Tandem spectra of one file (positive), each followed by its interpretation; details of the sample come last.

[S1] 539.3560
93.070 Th / 134 [C7H9+] | 99.082 Th / 131 [C6H11O+] | 133.083 Th / 168 | 161.136 Th / 197 | 163.071 Th / 235 | 163.109 Th / 126 | 173.101 Th / 134 | 177.117 Th / 146 | 179.145 Th / 224 | 181.119 Th / 200 | 189.094 Th / 147 | 189.116 Th / 312 | 191.105 Th / 271 [C12H15O2+] | 195.142 Th / 133 | 209.118 Th / 371 [C12H17O3+] | 225.110 Th / 159 [C12H17O4+] | 227.126 Th / 999 [C12H19O4+] | 239.133 Th / 157 | 277.216 Th / 765 [C18H29O2+] | 278.217 Th / 238 | 295.227 Th / 705 [C18H31O3+] | 347.227 Th / 152 | 349.235 Th / 164 [C21H33O4+] | 352.273 Th / 166 | 352.296 Th / 222 | 421.230 Th / 136 | 521.337 Th / 308 | 539.354 Th / 220 [precursor]
Annotation: Tentative composition C30H51O8+. The call may need more than this one scan. Confidence 0.54. Retention time: 6.5 min.

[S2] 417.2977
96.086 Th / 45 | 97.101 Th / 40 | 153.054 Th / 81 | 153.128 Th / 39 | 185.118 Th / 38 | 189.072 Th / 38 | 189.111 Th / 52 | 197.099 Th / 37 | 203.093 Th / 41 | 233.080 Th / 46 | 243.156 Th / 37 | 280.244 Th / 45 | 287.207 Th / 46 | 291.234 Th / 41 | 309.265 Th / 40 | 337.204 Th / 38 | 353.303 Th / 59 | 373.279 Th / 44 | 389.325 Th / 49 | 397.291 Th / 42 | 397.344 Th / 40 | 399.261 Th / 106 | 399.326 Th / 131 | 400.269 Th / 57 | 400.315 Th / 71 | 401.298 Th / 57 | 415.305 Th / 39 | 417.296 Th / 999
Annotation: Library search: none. Formula: undetermined. Precursor loses NH3 to 400.269, HF to 397.291. Fragments with one fitting formula: 97.101 C7H13+. Retention time: 7.2 min.

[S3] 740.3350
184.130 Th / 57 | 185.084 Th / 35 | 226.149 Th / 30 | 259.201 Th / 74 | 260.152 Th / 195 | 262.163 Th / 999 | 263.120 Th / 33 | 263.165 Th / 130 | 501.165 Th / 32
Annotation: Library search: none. Formula: undetermined. Retention time: 2.3 min.

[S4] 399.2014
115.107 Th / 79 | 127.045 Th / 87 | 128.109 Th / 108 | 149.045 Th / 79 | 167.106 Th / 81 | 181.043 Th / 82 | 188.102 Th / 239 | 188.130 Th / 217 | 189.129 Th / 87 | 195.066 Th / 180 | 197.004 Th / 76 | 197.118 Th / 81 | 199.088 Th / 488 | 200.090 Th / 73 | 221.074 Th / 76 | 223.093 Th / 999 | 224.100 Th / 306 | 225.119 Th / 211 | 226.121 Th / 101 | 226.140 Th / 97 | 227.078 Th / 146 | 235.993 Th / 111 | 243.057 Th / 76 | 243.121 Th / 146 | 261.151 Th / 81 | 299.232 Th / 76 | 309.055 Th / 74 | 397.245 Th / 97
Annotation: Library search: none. Formula: undetermined. Fragments with one fitting formula: 128.109 C7H14NO+. Retention time: 1.9 min.

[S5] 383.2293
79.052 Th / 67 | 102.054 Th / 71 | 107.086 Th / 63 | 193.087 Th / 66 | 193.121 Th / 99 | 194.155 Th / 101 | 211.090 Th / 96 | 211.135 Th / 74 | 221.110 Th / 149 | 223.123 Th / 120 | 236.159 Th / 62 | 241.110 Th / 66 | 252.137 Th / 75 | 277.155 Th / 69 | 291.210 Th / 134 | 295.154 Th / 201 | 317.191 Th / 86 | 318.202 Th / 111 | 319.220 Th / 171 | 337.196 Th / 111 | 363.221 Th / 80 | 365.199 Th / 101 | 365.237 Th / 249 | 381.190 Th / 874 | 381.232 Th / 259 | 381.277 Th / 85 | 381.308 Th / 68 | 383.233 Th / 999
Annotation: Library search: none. Formula: undetermined. Fragments with one fitting formula: 107.086 C8H11+, 102.054 C4H8NO2+. Retention time: 4.9 min.

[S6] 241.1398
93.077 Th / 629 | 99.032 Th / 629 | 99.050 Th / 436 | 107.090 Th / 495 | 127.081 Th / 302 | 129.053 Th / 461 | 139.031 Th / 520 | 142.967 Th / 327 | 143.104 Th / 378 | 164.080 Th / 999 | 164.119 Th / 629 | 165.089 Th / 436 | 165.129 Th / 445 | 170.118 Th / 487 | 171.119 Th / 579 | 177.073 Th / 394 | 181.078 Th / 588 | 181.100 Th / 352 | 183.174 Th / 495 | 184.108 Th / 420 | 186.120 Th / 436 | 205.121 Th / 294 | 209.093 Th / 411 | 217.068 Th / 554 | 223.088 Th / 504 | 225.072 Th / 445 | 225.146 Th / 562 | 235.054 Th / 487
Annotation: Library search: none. Formula: undetermined. Precursor loses 2 H2O to 205.121. Retention time: 2.2 min.

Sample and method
Species: Homo sapiens
MS platform: maXis
Study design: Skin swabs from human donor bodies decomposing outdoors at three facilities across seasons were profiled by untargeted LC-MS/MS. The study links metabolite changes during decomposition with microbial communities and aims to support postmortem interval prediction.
Material: skin swab
Clinical group: deceased
Treatment: decomposition of donor body outdoors
Method: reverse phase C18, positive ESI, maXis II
Extract: 80% methanol
Data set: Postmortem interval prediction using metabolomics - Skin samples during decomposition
